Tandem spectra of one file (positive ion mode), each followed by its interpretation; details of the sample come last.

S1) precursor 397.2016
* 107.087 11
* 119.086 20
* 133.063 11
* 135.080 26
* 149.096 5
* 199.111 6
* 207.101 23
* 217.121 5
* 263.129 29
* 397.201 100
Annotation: Tentative composition C24H29O5+. This scan alone may not settle the call. Elutes at 68 s.

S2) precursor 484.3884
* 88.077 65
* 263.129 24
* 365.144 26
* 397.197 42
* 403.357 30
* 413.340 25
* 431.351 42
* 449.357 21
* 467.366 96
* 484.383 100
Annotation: Neutral losses: NH3 to 467.366. Tentative formulas, best first: C30H50N3O2+, score 0.83. Assuming C30H50N3O2+: fragment formulas: 467.366 C30H47N2O2+, 449.357 C30H45N2O+, 403.357 C27H47O2+, 88.077 C4H10NO+. Elutes at 69 s.

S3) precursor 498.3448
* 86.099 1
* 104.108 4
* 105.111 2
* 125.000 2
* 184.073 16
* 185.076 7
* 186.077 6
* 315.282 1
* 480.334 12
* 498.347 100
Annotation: Tentative composition C24H51NO7P+. The selected precursor is its M+2 isotope peak. Elutes at 93 s.

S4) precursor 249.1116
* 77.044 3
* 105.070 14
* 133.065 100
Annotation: C14H17O4+; most likely C14H16O4 as [M+H]+. No structure assigned. Elutes at 75 s.
Peak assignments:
  133.065: C9H9O+
  105.070: C8H9+

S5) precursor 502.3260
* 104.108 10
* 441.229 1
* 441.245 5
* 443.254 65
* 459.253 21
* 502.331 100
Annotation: Probably LPC O-16:1, C24H50NO6P, as [M+Na]+. Elutes at 111 s.
Peak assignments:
  502.331: C24H50NNaO6P+ precursor
  443.254: C21H41NaO6P+ (C3H9N lost)
  104.108: C5H14NO+

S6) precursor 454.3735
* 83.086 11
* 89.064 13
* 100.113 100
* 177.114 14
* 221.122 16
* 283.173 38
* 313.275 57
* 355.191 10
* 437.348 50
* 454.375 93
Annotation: Tentative composition C23H52NO7+. This scan alone may not settle the call. Elutes at 85 s.
Peak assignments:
  454.375: C23H52NO7+ precursor
  437.348: C23H49O7+ (NH3 lost)
  83.086: C6H11+

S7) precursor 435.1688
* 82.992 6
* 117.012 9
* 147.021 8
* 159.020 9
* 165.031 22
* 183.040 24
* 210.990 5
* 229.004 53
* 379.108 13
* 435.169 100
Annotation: C19H33O7P2+; most likely C19H32O7P2 as [M+H]+. No structure assigned. Elutes at 111 s.
Candidates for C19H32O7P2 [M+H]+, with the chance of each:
  CC(C)(C)c1ccc(OP2OCC(CO)(COP(O)O)CO2)c(C(C)(C)C)c1 (in silico): 0.18
  not listed: 0.82
Peak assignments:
  435.169: C19H33O7P2+ precursor
  379.108: C15H25O7P2+ (C4H8 lost)
  229.004: C5H11O6P2+
  165.031: C5H10O4P+
  147.021: C5H8O3P+

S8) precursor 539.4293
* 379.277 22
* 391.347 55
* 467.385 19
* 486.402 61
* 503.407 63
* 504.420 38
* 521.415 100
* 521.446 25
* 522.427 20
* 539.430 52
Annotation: Tentative composition C32H59O6+. This scan alone may not settle the call. Elutes at 91 s.

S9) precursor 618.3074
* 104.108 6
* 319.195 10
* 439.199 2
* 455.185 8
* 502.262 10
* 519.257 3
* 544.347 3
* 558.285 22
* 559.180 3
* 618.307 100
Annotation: Fragments with one fitting formula: 104.108 C5H14NO+. Commonly read as 104.108 (choline), though other structures fit. Tentative formulas, best first: C36H44NO8+, score 0.22. Elutes at 77 s.

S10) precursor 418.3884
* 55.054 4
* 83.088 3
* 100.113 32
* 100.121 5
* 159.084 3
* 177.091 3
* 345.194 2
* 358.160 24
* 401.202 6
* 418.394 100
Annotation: Fragments with one fitting formula: 100.113 C6H14N+, 55.054 C4H7+. Elutes at 108 s.

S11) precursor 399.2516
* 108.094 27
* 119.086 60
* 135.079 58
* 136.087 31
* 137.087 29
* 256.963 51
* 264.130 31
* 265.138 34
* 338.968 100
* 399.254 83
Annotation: Tentative composition C18H40O7P+. This scan alone may not settle the call. Elutes at 68 s.

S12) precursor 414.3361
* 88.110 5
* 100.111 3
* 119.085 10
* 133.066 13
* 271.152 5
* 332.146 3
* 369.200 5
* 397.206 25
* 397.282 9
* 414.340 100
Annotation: Tentative composition C27H44NO2+. Elutes at 88 s.

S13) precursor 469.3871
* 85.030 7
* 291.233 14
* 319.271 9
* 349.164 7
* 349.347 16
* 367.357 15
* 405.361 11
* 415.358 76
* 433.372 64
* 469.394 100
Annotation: C28H53O5+; most likely C28H52O5 as [M+H]+. No structure assigned. Elutes at 90 s.
Peak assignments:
  469.394: C28H53O5+ precursor
  433.372: C28H49O3+ (2 H2O lost)
  415.358: C28H47O2+ (3 H2O lost)
  405.361: C23H49O5+ (C5H4 lost)
  367.357: C24H47O2+
  349.347: C24H45O+

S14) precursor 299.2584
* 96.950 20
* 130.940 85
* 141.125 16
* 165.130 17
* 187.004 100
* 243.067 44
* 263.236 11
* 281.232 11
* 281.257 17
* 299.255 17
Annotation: Tentative composition C18H35O3+. This scan alone may not settle the call. Some main peaks are unassigned, so the spectrum may be mixed. Elutes at 66 s.

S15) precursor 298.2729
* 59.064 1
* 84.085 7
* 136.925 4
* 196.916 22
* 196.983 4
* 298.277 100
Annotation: Tentative composition C18H36NO2+. This scan alone may not settle the call. Elutes at 111 s.

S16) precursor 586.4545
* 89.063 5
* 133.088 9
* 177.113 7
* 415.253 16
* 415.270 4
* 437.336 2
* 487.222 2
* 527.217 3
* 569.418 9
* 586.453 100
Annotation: Tentative composition C29H64NO10+. This scan alone may not settle the call. Elutes at 74 s.

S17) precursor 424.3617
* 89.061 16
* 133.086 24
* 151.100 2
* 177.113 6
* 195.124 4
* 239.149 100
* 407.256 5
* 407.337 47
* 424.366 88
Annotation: [M+NH4]+ of C22H46O6; probably Laureth-5, CCCCCCCCCCCCOCCOCCOCCOCCOCCO or a near isomer. Elutes at 103 s.
Candidates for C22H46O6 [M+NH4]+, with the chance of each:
  Laureth-5, CCCCCCCCCCCCOCCOCCOCCOCCOCCO: 0.78
  CCCCCCCCCCC(C)OCCOCCOCCOCCOCCO: 0.04
  not listed: 0.18
Peak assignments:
  424.366: C22H50NO6+ precursor
  407.337: C22H47O6+ (NH3 lost)
  239.149: C10H23O6+
  195.124: C8H19O5+

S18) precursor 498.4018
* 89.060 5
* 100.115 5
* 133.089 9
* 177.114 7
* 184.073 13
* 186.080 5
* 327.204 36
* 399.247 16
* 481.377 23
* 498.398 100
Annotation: Neutral losses: NH3 to 481.377. Fragments with one fitting formula: 89.060 C4H9O2+. Commonly read as 89.060 (polyethylene glycol unit), though other structures fit. Elutes at 78 s.

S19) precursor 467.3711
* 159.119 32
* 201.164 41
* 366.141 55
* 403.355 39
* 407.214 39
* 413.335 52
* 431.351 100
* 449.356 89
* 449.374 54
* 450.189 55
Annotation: Neutral losses: 2 H2O to 431.351, CH2O2 + H2O to 403.355. Elutes at 68 s.

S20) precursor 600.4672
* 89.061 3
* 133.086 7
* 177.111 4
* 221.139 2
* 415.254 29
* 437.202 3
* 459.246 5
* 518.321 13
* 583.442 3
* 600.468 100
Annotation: [M+NH4]+ of C30H62O10; a weak lead is Polidocanol, CCCCCCCCCCCCOCCOCCOCCOCCOCCOCCOCCOCCOCCO or something close to it. Elutes at 89 s.
Candidates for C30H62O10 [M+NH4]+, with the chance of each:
  Polidocanol, CCCCCCCCCCCCOCCOCCOCCOCCOCCOCCOCCOCCOCCO: 0.66
  CCCCCCCCCCC(C)OCCOCCOCCOCCOCCOCCOCCOCCOCCO (in silico): 0.03
  not listed: 0.31
Peak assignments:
  600.468: C30H66NO10+ precursor
  583.442: C30H63O10+ (NH3 lost)
  415.254: C18H39O10+
  221.139: C10H21O5+
  133.086: C6H13O3+

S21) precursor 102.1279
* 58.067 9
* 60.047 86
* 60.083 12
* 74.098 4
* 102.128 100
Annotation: Tentative composition C6H16N+. Elutes at 65 s.

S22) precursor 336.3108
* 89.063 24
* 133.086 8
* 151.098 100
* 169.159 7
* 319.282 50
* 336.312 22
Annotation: [M+NH4]+ of C18H38O4; probably Triethylene Glycol Monododecyl Ether, CCCCCCCCCCCCOCCOCCOCCO or a near isomer. Class: Organooxygen compounds. Elutes at 108 s.
Candidates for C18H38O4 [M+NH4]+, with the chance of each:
  Triethylene Glycol Monododecyl Ether, CCCCCCCCCCCCOCCOCCOCCO: 0.80
  2-[2-[2-(10-methylundecoxy)ethoxy]ethoxy]ethanol, CC(C)CCCCCCCCCOCCOCCOCCO: 0.03
  not listed: 0.17
Peak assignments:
  336.312: C18H42NO4+ precursor
  169.159: C11H21O+
  151.098: C6H15O4+

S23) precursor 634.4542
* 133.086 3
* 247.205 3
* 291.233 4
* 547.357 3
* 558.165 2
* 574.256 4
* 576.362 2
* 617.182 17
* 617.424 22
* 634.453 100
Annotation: The ion is C33H64NO10+. This scan alone may not settle the call. Elutes at 86 s.

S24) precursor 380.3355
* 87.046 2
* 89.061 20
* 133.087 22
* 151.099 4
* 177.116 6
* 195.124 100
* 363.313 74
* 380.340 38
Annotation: [M+NH4]+ of C20H42O5; probably 3,6,9,12-Tetraoxatetracosan-1-ol, CCCCCCCCCCCCOCCOCCOCCOCCO or a near isomer. Elutes at 103 s.
Candidates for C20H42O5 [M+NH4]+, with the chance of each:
  3,6,9,12-Tetraoxatetracosan-1-ol, CCCCCCCCCCCCOCCOCCOCCOCCO: 0.79
  2-[2-[2-[2-(3-methylundecoxy)ethoxy]ethoxy]ethoxy]ethanol, CCCCCCCCC(C)CCOCCOCCOCCOCCO: 0.04
  not listed: 0.17
Peak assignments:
  380.340: C20H46NO5+ precursor
  363.313: C20H43O5+ (NH3 lost)
  195.124: C8H19O5+

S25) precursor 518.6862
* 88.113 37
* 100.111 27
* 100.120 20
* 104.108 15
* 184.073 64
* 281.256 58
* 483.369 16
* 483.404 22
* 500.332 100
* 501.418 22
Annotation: Fragments with one fitting formula: 104.108 C5H14NO+, 88.113 C5H14N+. Commonly read as 104.108 (choline), though other structures fit. Elutes at 76 s.

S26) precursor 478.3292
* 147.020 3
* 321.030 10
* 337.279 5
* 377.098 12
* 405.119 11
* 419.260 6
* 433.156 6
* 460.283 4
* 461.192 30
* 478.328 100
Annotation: The ion is C24H49NO6P+. This ion alone may not settle the call. Elutes at 93 s.

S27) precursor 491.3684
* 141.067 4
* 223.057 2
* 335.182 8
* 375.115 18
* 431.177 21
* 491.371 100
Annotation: Tentative composition C28H52NaO5+. This ion alone may not settle the call. Elutes at 88 s.

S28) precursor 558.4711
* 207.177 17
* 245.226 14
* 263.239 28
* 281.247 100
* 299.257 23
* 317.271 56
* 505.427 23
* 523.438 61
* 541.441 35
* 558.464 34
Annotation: Tentative composition C32H64NO6+. Elutes at 109 s.
Peak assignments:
  523.438: C32H59O5+ (H2O + NH3 lost)
  505.427: C32H57O4+ (2 H2O + NH3 lost)
  317.271: C18H37O4+
  281.247: C18H33O2+
  263.239: C18H31O+
  245.226: C18H29+

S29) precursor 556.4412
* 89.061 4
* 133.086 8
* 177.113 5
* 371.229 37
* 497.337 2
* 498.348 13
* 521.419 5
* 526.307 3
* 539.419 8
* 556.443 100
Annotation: [M+NH4]+ of C28H58O9; a weak lead is Octaethylene glycol monododecyl ether, CCCCCCCCCCCCOCCOCCOCCOCCOCCOCCOCCOCCO or something close to it. Elutes at 99 s.
Candidates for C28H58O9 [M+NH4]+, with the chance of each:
  Octaethylene glycol monododecyl ether, CCCCCCCCCCCCOCCOCCOCCOCCOCCOCCOCCOCCO: 0.60
  CCCCCCCCCCC(C)OCCOCCOCCOCCOCCOCCOCCOCCO (in silico): 0.03
  not listed: 0.37
Peak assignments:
  556.443: C28H62NO9+ precursor
  539.419: C28H59O9+ (NH3 lost)
  371.229: C16H35O9+
  177.113: C8H17O4+
  133.086: C6H13O3+
  89.061: C4H9O2+

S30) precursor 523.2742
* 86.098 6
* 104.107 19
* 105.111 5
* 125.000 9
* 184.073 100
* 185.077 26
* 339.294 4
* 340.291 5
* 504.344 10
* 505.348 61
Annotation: Fragments with one fitting formula: 104.107 C5H14NO+, 86.098 C5H12N+. Commonly read as 104.107 (choline), though other structures fit. Elutes at 106 s.

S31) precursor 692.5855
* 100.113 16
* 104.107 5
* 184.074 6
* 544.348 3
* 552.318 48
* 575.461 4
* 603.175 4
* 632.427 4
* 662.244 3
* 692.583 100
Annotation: Fragments with one fitting formula: 104.107 C5H14NO+, 100.113 C6H14N+. Elutes at 108 s.

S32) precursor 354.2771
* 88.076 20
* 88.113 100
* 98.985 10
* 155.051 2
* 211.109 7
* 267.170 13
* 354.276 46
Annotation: Fragments with one fitting formula: 88.113 C5H14N+, 88.076 C4H10NO+. Tentative formulas, best first: C24H36NO+, score 0.21. Elutes at 70 s.

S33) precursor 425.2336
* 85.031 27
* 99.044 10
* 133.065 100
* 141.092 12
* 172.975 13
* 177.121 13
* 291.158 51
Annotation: Tentative composition C26H33O5+. This scan alone may not settle the call. Elutes at 72 s.
Peak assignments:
  141.092: C8H13O2+
  133.065: C9H9O+
  99.044: C5H7O2+

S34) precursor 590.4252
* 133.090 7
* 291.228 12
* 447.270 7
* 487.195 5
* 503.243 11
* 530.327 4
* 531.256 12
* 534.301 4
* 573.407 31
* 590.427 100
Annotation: Tentative composition C31H60NO9+. This scan alone may not settle the call. Elutes at 89 s.

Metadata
Sample metadata: run type: pooled QC; method: reversed-phase LC-MS, positive mode, QTOF
Dataset: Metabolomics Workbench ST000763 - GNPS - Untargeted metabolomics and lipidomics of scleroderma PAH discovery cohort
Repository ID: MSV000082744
